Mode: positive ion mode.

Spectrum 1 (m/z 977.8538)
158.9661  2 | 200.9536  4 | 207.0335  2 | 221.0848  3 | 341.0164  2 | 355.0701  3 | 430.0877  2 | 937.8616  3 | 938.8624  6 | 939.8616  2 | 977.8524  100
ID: Likely siloxane background ion. (p = 0.95). It comes off at 913 s.

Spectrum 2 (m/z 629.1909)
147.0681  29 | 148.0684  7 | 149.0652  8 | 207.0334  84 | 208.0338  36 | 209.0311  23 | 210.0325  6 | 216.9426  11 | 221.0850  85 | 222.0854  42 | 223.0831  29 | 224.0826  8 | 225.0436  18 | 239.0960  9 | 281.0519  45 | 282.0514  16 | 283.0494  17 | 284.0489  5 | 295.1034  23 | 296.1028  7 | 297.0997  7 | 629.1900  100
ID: Likely siloxane background ion. (p = 0.95). It comes off at 921 s.

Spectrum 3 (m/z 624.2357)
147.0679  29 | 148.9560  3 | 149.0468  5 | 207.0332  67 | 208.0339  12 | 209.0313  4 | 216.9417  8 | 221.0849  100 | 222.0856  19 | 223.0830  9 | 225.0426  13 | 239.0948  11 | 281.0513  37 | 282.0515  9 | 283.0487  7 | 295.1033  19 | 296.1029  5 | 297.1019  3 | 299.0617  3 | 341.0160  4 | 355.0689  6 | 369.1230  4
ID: Likely siloxane background ion. (p = 0.95). It comes off at 921 s.

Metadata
Organism: Streptomyces
Acquired on: Bruker maXis ESI Quadrupole TOF
Extract: methanol, solid phase extraction
Medium: YPM agar
Material: agar culture extract
Tags: Streptomyces, Insect-associated
Repository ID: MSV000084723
